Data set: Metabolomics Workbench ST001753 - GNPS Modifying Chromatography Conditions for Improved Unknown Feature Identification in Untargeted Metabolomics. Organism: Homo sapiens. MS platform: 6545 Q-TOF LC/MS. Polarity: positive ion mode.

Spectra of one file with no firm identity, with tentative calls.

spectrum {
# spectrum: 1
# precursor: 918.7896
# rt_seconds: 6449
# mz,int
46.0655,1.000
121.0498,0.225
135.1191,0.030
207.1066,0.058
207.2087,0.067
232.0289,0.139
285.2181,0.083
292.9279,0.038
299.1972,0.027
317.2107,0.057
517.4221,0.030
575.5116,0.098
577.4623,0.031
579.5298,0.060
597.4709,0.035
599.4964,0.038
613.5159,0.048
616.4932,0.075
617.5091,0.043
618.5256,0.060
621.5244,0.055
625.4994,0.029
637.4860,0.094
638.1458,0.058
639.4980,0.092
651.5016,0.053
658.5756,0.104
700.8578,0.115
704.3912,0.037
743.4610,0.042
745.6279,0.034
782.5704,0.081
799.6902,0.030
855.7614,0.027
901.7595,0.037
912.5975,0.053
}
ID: Tentative composition C60H104NO5+.
Peak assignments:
- 658.5756 C42H76NO4+
- 651.5016 C42H67O5+
- 639.4980 C41H67O5+
- 637.4860 C41H65O5+
- 621.5244 C42H69O3+
- 618.5256 C42H68NO2+
- 617.5091 C39H69O5+
- 616.4932 C38H66NO5+
- 613.5159 C40H69O4+
- 579.5298 C37H71O4+
- 317.2107 C20H29O3+
- 207.2087 C15H27+
- 121.0498 C4H9O4+

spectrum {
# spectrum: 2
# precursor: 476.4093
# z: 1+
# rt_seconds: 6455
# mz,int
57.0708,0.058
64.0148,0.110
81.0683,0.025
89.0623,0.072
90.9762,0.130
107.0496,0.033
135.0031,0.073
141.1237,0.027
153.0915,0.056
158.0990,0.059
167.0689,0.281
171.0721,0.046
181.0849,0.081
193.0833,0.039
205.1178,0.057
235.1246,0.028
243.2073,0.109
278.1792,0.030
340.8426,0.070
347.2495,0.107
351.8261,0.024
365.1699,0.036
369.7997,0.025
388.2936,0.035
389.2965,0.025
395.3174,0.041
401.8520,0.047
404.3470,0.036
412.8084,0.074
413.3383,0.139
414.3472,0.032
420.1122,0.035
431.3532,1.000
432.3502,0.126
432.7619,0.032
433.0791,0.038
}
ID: Tentative composition C30H54NO3+.
Peak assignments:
- 431.3532 C28H47O3+ (loss of C2H7N)
- 413.3383 C28H45O2+ (loss of C2H9NO)
- 181.0849 C10H13O3+
- 167.0689 C9H11O3+
- 153.0915 C9H13O2+
- 57.0708 C4H9+

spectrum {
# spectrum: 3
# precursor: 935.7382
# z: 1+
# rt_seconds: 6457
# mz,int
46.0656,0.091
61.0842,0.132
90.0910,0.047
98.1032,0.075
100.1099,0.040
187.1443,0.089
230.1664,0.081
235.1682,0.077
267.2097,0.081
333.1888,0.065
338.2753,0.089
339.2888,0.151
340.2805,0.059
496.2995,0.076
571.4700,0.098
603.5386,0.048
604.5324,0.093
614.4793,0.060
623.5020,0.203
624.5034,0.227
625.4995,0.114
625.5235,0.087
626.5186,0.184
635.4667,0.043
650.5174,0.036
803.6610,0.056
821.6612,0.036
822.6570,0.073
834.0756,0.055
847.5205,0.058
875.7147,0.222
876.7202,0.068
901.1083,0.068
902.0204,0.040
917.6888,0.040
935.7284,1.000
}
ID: Neutral losses: C2H4O2 to 875.7147. Low-mass fragments fit 90.0910 C4H12NO+, 46.0656 C2H8N+.

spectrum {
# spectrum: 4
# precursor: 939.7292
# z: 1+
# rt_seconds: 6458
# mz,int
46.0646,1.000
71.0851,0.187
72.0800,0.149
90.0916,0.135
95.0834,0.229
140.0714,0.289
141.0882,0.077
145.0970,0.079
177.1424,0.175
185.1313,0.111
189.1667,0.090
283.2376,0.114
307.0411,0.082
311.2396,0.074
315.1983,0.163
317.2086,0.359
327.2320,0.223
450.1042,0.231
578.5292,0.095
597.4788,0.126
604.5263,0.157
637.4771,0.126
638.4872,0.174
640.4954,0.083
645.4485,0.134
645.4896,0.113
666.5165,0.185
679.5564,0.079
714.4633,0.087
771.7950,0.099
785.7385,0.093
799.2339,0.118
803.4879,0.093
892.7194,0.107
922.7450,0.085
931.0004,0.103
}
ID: Low-mass fragments fit 140.0714 C7H10NO2+, 90.0916 C4H12NO+, 72.0800 C4H10N+, 71.0851 C5H11+, 46.0646 C2H8N+.

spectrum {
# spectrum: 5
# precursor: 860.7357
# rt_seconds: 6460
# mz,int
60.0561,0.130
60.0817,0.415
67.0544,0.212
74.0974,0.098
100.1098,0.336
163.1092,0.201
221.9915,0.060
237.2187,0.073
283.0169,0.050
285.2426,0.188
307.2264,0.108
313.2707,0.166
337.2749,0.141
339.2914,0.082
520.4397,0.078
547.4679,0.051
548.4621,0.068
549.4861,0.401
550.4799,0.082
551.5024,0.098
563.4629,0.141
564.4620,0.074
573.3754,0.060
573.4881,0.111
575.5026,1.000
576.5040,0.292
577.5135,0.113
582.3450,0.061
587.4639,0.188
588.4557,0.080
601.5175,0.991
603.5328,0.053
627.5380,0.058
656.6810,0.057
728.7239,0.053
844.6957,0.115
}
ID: Low-mass fragments fit 74.0974 C4H12N+, 67.0544 C5H7+, 60.0817 C3H10N+.

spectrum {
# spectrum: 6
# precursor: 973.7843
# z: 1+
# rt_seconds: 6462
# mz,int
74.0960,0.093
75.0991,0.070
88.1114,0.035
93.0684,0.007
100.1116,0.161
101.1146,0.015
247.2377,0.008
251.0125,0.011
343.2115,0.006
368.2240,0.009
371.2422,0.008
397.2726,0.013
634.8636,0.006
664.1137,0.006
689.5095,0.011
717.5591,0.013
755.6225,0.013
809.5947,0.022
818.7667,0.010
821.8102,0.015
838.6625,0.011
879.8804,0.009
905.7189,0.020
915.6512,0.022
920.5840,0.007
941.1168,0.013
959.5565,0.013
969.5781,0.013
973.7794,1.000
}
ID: Neutral losses: C5H8 to 905.7189. Low-mass fragments fit 100.1116 C6H14N+, 88.1114 C5H14N+, 74.0960 C4H12N+.

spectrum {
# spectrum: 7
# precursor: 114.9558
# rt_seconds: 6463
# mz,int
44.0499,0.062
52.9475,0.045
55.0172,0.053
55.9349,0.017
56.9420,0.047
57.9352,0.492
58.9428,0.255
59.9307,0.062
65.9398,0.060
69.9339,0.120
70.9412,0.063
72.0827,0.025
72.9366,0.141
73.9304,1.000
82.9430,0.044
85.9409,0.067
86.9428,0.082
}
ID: Likely inorganic or metal-containing ion.

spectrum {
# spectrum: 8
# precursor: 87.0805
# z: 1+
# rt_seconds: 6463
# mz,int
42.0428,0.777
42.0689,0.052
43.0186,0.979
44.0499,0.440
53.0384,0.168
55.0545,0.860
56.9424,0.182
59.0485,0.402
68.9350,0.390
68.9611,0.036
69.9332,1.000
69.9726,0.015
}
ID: Tentative composition C5H11O+. This spectrum alone may not be enough to confirm it.

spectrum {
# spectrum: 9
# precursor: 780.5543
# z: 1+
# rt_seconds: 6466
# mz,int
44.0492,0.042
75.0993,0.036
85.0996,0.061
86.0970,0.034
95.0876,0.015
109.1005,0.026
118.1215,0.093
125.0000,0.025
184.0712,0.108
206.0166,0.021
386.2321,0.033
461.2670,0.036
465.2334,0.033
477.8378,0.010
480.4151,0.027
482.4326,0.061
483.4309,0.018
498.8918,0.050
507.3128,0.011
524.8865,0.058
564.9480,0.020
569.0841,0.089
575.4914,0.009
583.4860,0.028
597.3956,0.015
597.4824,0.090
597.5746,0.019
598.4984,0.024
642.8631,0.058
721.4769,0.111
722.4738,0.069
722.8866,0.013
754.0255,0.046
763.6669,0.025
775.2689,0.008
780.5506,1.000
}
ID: Likely formula C44H79NO8P ([M]+, ion C44H79NO8P+). Likely class: Glycerophospholipids.
Peak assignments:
- 780.5506 C44H79NO8P+ precursor
- 722.4738 C40H69NO8P+ (loss of C4H10)
- 721.4769 C41H70O8P+ (loss of C3H9N)
- 482.4326 C33H56NO+
- 461.2670 C23H42O7P+
- 125.0000 C2H6O4P+
- 118.1215 C6H16NO+
- 109.1005 C8H13+
- 86.0970 C5H12N+
- 44.0492 C2H6N+

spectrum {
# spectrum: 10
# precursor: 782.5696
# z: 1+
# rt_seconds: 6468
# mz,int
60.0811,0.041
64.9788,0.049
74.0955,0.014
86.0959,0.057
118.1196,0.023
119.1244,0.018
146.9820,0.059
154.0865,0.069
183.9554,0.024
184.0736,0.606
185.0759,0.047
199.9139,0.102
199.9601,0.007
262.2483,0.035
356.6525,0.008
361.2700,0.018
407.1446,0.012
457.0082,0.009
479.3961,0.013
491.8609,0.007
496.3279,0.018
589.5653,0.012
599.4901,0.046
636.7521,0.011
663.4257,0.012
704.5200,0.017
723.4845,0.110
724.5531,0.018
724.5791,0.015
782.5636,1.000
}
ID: Tentative composition C44H81NO8P+. Likely class: Glycerophospholipids.
Peak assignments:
- 782.5636 C44H81NO8P+ precursor
- 184.0736 C5H15NO4P+
- 154.0865 C8H12NO2+
- 86.0959 C5H12N+
- 60.0811 C3H10N+

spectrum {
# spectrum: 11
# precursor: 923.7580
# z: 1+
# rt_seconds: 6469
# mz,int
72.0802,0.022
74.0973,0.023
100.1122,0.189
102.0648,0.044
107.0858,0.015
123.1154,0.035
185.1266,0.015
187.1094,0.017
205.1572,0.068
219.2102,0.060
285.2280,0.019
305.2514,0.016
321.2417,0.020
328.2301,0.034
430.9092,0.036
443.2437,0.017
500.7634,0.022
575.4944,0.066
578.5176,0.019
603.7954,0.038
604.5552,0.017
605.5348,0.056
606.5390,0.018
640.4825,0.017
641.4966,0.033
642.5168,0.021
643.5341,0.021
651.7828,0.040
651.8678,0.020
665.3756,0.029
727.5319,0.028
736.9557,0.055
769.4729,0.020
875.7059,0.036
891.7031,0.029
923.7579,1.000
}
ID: Low-mass fragments fit 107.0858 C8H11+, 102.0648 C3H8N3O+, 100.1122 C6H14N+, 74.0973 C4H12N+, 72.0802 C4H10N+.

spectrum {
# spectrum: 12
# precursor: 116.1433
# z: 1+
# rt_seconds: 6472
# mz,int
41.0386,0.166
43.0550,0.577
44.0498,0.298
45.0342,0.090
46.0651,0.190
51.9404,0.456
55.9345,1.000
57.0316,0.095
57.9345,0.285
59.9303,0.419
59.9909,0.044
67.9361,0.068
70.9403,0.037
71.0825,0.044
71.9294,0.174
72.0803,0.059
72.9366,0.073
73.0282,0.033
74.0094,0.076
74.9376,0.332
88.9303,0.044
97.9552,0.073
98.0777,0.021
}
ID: Likely formula C7H17N ([M+H]+, ion C7H18N+). Some main peaks are unassigned, so the spectrum may be mixed.

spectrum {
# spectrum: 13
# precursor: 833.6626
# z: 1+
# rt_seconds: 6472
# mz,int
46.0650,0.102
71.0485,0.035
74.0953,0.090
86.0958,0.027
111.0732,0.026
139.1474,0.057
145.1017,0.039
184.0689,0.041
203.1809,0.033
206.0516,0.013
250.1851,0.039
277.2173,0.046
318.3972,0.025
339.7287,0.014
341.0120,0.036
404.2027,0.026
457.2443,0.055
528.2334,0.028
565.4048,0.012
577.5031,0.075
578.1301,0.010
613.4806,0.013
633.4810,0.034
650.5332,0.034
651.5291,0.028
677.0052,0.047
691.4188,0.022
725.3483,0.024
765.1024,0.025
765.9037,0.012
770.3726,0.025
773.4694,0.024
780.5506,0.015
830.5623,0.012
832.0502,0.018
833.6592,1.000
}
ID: Low-mass fragments fit 145.1017 C11H13+, 139.1474 C10H19+, 86.0958 C5H12N+, 74.0953 C4H12N+, 46.0650 C2H8N+. Commonly read as 86.0958 (leucine or isoleucine immonium), though other structures fit.

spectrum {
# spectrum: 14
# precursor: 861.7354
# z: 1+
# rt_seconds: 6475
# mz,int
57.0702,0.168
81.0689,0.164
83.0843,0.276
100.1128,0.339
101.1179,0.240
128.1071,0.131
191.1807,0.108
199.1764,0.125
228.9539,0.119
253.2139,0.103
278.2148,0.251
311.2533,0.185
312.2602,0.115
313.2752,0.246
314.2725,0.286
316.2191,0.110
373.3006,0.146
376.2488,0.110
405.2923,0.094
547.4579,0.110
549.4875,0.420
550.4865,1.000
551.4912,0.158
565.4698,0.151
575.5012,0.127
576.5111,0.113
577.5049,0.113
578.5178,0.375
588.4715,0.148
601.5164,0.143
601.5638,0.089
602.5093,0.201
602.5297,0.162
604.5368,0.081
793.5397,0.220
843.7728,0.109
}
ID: Low-mass fragments fit 100.1128 C6H14N+, 83.0843 C6H11+, 57.0702 C4H9+.

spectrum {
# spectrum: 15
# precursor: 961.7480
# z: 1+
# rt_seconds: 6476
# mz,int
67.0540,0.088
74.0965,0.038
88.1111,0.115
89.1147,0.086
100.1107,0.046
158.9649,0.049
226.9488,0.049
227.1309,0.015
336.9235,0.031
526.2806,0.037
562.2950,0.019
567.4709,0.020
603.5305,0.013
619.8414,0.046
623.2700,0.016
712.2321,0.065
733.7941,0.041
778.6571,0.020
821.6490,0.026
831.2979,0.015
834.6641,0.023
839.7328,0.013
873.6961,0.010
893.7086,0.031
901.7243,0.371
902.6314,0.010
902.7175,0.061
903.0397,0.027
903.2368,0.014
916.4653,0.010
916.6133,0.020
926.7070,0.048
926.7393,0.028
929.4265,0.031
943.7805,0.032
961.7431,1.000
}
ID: Neutral losses: H2O + NH3 to 926.7070, C2H4O2 to 901.7243. Low-mass fragments fit 100.1107 C6H14N+, 88.1111 C5H14N+, 74.0965 C4H12N+, 67.0540 C5H7+.

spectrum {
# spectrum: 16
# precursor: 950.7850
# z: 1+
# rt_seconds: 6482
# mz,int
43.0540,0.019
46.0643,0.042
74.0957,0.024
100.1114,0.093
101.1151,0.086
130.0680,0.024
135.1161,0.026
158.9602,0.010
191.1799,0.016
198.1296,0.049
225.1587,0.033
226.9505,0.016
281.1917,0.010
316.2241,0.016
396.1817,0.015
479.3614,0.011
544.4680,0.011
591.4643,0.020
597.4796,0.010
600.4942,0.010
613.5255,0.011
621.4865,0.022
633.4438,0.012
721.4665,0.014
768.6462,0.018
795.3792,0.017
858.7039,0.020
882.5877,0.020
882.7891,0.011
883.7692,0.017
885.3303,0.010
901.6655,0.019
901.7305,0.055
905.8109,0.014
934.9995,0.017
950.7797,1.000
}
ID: Low-mass fragments fit 100.1114 C6H14N+, 74.0957 C4H12N+, 46.0643 C2H8N+, 43.0540 C3H7+.
